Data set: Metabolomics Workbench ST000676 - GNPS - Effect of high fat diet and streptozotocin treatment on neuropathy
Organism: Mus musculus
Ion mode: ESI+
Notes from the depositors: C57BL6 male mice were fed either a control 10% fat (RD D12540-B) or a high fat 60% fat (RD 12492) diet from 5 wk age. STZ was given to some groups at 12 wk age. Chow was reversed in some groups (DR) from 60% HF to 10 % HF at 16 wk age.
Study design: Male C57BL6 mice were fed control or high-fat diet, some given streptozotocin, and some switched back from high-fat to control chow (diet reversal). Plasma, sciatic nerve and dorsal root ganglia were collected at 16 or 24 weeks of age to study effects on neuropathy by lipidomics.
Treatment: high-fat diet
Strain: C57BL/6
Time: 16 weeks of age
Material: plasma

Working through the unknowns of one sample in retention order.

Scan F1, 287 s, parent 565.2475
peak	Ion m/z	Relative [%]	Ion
1	215.144	2
2	223.052	14	C11H12O3P+
3	241.062	2
4	271.206	4	C19H27O+
5	279.114	9	C15H20O3P+
6	297.123	2
7	335.177	6
8	397.059	4	C17H19O7P2+
9	453.122	17	C21H27O7P2+
10	509.185	65	C25H35O7P2+
11	565.247	100	precursor
-> Ion formula probably C29H43O7P2+.

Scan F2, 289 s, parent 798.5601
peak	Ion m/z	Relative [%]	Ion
1	184.073	15	C5H15NO4P+
2	391.275	1
3	391.293	1
4	780.553	57	C44H79NO8P+
5	798.558	100	precursor
-> A weak lead: PC 36:4;O, C44H80NO9P, [M+H]+.

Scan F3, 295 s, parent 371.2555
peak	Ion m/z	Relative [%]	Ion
1	59.063	4
2	105.070	3
3	111.043	2
4	129.054	6	C6H9O3+
5	131.085	5	C10H11+
6	133.101	5	C10H13+
7	135.117	2
8	143.087	3
9	145.103	6
10	147.118	8
11	157.101	5	C12H13+
12	159.116	11	C12H15+
13	161.134	5
14	171.118	3
15	173.130	7
16	175.148	3
17	183.116	4	C14H15+
18	185.135	3
19	197.132	6	C15H17+
20	199.147	4	C15H19+
21	211.150	5
22	213.165	4
23	239.180	5	C18H23+
24	243.210	3	C18H27+
25	253.194	24	C19H25+
26	254.206	19
27	268.258	2
28	268.977	4
29	271.203	12
30	307.247	8
31	311.200	3
32	325.250	6	C23H33O+
33	335.239	11
34	341.251	5
35	353.249	78	C24H33O2+
36	371.258	100	precursor
-> Tentatively 3alpha,6beta,7beta-Trihydroxy-5beta-chol-22-en-24-oic Acid, CC(C=CC(=O)O)C1CCC2C3C(O)C(O)C4CC(O)CCC4(C)C3CCC12C or a related isomer (C24H38O5, [M+H-2H2O]+). Class: Steroids and steroid derivatives.
Possible structures (probability): 3alpha,6beta,7beta-Trihydroxy-5beta-chol-22-en-24-oic Acid, CC(C=CC(=O)O)C1CCC2C3C(O)C(O)C4CC(O)CCC4(C)C3CCC12C as [M+H-2H2O]+, p=0.23 | 3beta-Hydroxychola-5,16,22-trien-24-oic Acid, CC(C=CC(=O)O)C1=CCC2C3CC=C4CC(O)CCC4(C)C3CCC12C as [M+H]+, p=0.03 | other, p=0.74

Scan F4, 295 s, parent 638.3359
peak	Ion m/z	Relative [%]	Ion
1	223.052	2
2	271.205	3
3	279.115	3
4	335.177	5
5	453.122	6	C21H27O7P2+
6	509.185	20	C25H35O7P2+
7	565.248	25	C29H43O7P2+
8	621.309	100	C33H51O7P2+
9	638.335	15	precursor
-> Ion formula probably C33H54NO7P2+.
Possible structures for C33H50O7P2 [M+NH4]+ (probability): CC(C)(C)c1ccc(OP2OCC3(CO2)COP(=O)(Oc2ccc(C(C)(C)C)cc2C(C)(C)C)OC3)c(C(C)(C)C)c1, p=0.39 | other, p=0.61

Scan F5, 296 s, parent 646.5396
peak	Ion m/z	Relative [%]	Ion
1	253.194	8	C19H25+
2	254.202	3
3	271.205	6	C19H27O+
4	307.240	5	C23H31+
5	325.252	5	C23H33O+
6	335.236	11	C24H31O+
7	341.246	2
8	353.247	69	C24H33O2+
9	371.258	91
10	389.268	100	C24H37O4+
11	611.503	6	C40H67O4+
12	629.510	15	C40H69O5+
13	646.539	58	precursor
-> Ion formula probably C40H72NO5+.

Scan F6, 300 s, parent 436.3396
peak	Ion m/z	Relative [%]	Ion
1	57.071	2
2	71.087	6
3	113.132	2
4	127.150	7
5	149.024	68	C8H5O3+
6	167.029	4
7	167.036	8
8	184.082	5
9	217.047	4
10	261.047	5
11	261.154	8
12	275.161	7
13	279.157	5
14	293.168	4
15	376.337	4
16	377.120	5
17	377.142	2
18	391.282	43	C24H39O4+
19	395.111	8
20	419.315	81	C26H43O4+
21	419.406	2
22	436.342	100	precursor
-> Ion C26H46NO4+, likely [M+NH4]+ of C26H42O4; structure open. A better scan would help confirm this.

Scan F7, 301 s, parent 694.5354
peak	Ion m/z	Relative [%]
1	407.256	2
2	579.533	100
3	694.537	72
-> Ion formula probably C37H77NO8P+. A better scan would help confirm this.

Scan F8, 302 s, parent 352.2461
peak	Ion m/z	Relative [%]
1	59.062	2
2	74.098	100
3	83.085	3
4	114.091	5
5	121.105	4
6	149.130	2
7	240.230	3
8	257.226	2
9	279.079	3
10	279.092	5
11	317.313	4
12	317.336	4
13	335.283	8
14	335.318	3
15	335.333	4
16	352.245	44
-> Ion formula C20H34NO4+; adduct and structure open. A better scan would help confirm this.

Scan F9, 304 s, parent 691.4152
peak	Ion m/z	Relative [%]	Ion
1	301.140	31	C16H22NaO4+
2	413.266	100
3	691.410	44	precursor
-> Ion formula C40H60NaO8+; adduct and structure open. A better scan would help confirm this.

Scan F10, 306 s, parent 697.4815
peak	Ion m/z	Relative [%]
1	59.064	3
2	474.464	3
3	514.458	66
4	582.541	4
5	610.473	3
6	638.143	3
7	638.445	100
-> Ion formula probably C37H71NaO8P+. Another ion of the same compound would help confirm this.

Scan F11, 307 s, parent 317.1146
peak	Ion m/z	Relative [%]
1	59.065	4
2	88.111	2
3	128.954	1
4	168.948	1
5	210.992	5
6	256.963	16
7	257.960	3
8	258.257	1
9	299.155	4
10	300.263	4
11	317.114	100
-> Ion formula probably C16H22KO4+. Another ion of the same compound would help confirm this.

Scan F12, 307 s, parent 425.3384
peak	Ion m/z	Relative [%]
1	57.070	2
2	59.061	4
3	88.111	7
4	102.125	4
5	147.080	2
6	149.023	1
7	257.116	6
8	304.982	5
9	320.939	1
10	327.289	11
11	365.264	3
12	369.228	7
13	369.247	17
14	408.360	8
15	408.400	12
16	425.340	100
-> Fragments with one fitting formula: 88.111 C5H14N+, 57.070 C4H9+.

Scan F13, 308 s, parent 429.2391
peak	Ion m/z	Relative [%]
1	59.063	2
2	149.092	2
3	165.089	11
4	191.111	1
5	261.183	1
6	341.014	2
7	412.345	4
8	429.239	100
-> Ion formula probably C24H38KO4+. Another ion of the same compound would help confirm this.

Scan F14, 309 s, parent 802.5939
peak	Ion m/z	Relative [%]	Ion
1	184.073	27	C5H15NO4P+
2	784.586	100	C44H83NO8P+
-> Ion C44H85NO9P+, likely [M+H]+ of C44H84NO9P; structure open. Class: Glycerophospholipids.

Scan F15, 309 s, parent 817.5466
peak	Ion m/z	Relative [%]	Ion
1	163.111	3	C11H15O+
2	179.106	1
3	184.074	1
4	219.173	9
5	470.227	5	C25H32N3O6+
6	526.296	3	C34H40NO4+
7	576.267	9	C32H38N3O7+
8	632.331	21	C36H46N3O7+
9	688.392	54	C40H54N3O7+
10	713.485	2
11	744.458	15	C44H62N3O7+
12	800.523	8	C48H70N3O7+
13	817.549	100	precursor
-> Ion formula probably C48H73N4O7+. A better scan would help confirm this.

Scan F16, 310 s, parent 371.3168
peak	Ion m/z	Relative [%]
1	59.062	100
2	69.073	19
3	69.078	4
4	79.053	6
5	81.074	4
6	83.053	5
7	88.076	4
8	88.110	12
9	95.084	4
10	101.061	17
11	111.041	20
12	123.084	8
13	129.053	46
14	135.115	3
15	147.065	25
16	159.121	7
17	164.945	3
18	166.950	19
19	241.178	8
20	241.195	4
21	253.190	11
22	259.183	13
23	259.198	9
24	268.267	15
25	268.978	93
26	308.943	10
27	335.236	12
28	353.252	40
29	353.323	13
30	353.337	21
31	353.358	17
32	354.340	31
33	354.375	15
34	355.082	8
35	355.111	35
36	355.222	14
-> Ion formula C22H43O4+; adduct and structure open. A better scan would help confirm this.
